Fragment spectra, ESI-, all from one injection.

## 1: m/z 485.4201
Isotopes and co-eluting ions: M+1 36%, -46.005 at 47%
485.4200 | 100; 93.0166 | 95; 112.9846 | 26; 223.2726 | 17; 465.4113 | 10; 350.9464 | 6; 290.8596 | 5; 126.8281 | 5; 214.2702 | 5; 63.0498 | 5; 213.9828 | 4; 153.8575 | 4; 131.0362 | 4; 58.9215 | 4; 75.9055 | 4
Ion formula probably C29H57O5-. This ion alone may not settle the call. Some main peaks are unassigned, so the spectrum may be mixed. tR 24.2 min. Collision energy 30.

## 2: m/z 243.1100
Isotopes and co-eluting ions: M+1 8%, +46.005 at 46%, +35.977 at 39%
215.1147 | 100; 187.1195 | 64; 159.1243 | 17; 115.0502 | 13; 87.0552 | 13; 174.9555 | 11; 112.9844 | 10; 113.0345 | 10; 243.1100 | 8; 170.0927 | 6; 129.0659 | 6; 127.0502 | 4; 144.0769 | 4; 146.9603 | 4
Probably not a sample metabolite as such: magnesium adduct ion, MgC11H15N4O-. (p = 0.50). tR 24.2 min. Collision energy 30.

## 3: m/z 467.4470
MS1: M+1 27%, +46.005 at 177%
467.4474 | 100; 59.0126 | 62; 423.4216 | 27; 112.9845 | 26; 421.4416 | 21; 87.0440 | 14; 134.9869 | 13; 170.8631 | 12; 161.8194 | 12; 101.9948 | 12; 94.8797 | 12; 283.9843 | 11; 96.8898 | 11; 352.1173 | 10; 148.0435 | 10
Ion formula probably C30H59O3-. tR 24.2 min. Collision energy 30.

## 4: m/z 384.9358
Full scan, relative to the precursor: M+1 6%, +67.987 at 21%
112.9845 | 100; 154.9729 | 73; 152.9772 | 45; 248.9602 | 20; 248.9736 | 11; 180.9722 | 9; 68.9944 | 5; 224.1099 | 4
Reads as inorganic or metal-containing ion. (p = 0.80). tR 24.2 min. Collision energy 30.

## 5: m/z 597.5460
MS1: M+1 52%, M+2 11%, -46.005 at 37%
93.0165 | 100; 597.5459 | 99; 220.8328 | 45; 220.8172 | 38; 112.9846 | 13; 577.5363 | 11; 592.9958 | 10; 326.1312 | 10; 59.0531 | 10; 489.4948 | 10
Ion formula C37H73O5-; adduct and structure open. This ion alone may not settle the call. Some main peaks are unassigned, so the spectrum may be mixed. tR 24.2 min. Collision energy 30.

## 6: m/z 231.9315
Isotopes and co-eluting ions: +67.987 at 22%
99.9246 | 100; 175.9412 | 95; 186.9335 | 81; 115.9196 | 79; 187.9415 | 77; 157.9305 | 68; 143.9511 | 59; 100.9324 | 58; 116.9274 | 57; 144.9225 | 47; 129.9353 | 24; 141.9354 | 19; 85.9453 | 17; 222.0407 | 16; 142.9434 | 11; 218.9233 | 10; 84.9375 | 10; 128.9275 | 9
Reads as inorganic or metal-containing ion. (p = 0.80). tR 24.2 min. Collision energy 30.

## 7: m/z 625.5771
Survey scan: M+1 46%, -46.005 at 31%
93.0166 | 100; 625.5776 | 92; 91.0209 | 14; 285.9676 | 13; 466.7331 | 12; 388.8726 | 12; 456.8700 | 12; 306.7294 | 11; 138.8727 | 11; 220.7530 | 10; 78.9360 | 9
Reads as inorganic or metal-containing ion. (p = 0.65). tR 24.3 min. Collision energy 30.

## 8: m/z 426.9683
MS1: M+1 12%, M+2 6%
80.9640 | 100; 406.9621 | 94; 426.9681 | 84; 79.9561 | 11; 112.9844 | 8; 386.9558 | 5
Reads as inorganic or metal-containing ion. (p = 0.80). tR 24.3 min. Collision energy 30.

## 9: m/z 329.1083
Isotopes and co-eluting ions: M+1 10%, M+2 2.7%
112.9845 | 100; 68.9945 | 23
Ion C10H16F3N4O5-, likely [M+CF3COO]- of C8H16N4O3; structure open. Class: Carboxylic acids and derivatives. This ion alone may not settle the call. (p = 0.82). tR 24.3 min. Collision energy 30.
Peak formulas, by exact mass: m/z 112.9845 C2F3O2-

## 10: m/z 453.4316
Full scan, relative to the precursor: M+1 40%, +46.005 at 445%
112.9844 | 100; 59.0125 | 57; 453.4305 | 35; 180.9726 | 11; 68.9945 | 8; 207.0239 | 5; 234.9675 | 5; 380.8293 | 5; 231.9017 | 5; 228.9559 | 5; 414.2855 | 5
Ion formula C29H57O3-; adduct and structure open. This scan alone may not settle the call. Some main peaks are unassigned, so the spectrum may be mixed. tR 24.3 min. Collision energy 30.

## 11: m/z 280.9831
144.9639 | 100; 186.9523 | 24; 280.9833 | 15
Reads as inorganic or metal-containing ion. (p = 0.80) The spectrum may be mixed. tR 24.3 min. Collision energy 30.

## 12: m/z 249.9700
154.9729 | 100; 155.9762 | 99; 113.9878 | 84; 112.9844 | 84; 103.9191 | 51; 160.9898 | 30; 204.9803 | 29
Reads as inorganic or metal-containing ion. (p = 0.80) The spectrum may be mixed. tR 24.4 min. Collision energy 30.

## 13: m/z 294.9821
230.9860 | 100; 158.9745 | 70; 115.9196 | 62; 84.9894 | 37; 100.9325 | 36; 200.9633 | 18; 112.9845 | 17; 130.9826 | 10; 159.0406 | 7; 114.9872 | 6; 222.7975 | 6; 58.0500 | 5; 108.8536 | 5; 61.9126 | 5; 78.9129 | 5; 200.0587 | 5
Reads as inorganic or metal-containing ion. (p = 0.80). tR 24.5 min. Collision energy 30.

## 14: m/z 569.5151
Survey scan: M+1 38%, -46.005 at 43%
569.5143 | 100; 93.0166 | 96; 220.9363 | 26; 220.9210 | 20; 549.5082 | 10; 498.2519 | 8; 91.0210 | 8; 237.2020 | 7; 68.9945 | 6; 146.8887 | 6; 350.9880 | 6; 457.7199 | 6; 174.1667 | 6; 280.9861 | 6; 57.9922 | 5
Ion formula probably C35H69O5-. This ion alone may not settle the call. Some main peaks are unassigned, so the spectrum may be mixed. tR 24.5 min. Collision energy 30.

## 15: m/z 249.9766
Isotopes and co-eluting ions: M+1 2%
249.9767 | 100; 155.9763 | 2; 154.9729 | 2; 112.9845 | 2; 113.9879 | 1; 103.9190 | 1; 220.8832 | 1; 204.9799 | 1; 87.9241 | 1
Reads as inorganic or metal-containing ion. (p = 0.80). tR 24.6 min. Collision energy 30.

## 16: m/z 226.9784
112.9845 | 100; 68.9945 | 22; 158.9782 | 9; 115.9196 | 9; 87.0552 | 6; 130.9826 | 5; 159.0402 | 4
Reads as inorganic or metal-containing ion. (p = 0.80). tR 24.6 min. Collision energy 30.

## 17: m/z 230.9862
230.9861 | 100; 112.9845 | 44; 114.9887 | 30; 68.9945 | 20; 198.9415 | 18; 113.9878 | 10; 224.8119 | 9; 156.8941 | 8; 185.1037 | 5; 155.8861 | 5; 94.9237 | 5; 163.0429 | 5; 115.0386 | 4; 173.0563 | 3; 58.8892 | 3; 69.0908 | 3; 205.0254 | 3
Reads as inorganic or metal-containing ion. (p = 0.80). tR 24.6 min. Collision energy 30.

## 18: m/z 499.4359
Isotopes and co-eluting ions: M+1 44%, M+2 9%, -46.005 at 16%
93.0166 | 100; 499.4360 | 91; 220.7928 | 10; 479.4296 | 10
Ion formula C30H59O5-; adduct and structure open. This ion alone may not settle the call. Some main peaks are unassigned, so the spectrum may be mixed. tR 24.7 min. Collision energy 30.

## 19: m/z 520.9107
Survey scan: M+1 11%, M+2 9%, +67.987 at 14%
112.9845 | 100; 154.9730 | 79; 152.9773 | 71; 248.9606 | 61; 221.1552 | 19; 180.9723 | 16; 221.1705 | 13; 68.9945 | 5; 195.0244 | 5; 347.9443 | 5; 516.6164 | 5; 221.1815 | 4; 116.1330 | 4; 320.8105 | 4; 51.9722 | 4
Reads as inorganic or metal-containing ion. (p = 0.80). tR 24.7 min. Collision energy 30.

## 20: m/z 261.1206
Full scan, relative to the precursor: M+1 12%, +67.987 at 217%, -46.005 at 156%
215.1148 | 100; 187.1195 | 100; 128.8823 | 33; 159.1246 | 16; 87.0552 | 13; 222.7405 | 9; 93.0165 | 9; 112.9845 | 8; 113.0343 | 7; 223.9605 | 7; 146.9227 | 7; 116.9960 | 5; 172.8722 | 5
Ion formula probably C9H17N4O5-. (p = 0.71). tR 24.8 min. Collision energy 30.
Peak formulas, by exact mass: m/z 159.1246 C6H15N4O- | m/z 187.1195 C7H15N4O2- (C2H2O3 lost) | m/z 215.1148 C8H15N4O3- (CH2O2 lost)

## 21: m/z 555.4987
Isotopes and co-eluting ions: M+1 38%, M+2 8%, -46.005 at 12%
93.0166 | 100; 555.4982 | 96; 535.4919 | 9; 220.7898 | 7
Ion formula probably C34H67O5-. This ion alone may not settle the call. Some main peaks are unassigned, so the spectrum may be mixed. tR 24.8 min. Collision energy 30.

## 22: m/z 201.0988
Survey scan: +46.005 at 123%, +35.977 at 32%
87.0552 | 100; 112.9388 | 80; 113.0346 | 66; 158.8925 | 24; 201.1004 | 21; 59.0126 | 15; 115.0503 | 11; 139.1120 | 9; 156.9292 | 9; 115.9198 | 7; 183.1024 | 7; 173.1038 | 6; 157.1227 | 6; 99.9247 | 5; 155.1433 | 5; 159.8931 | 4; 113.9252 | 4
Ion formula probably C7H13N4O3-. This ion alone may not settle the call. tR 24.8 min. Collision energy 30.

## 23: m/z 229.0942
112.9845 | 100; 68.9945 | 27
Ion formula probably C8H13N4O4-. This ion alone may not settle the call. Some main peaks are unassigned, so the spectrum may be mixed. The spectrum may be mixed. tR 24.8 min. Collision energy 30.

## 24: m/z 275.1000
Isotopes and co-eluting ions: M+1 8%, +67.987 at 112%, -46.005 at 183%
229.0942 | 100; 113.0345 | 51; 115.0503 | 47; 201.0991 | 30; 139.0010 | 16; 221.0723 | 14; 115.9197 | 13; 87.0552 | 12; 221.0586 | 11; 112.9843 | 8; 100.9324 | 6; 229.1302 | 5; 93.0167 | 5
Ion formula probably C9H15N4O6-. (p = 0.64). tR 24.8 min. Collision energy 30.
Peak formulas, by exact mass: m/z 113.0345 C4H5N2O2- | m/z 115.0503 C4H7N2O2- | m/z 201.0991 C7H13N4O3- (C2H2O3 lost) | m/z 229.0942 C8H13N4O4- (CH2O2 lost)

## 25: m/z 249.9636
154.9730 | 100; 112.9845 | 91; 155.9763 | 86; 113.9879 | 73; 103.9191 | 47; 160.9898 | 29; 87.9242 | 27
Reads as inorganic or metal-containing ion. (p = 0.80) The spectrum may be mixed. tR 24.8 min. Collision energy 30.

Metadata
Instrument: Thermo Q Exactive HF-X Orbitrap
Run details: run type: pooled QC; method: reversed phase C30, polarity switching; chromatography: Reversed phase; Thermo Accucore C30 (150 x 2.1 mm, 2.6 µm); sec fraction: QC Pool; material: Blood (plasma); sample source: Plasma VLDL Fraction
Data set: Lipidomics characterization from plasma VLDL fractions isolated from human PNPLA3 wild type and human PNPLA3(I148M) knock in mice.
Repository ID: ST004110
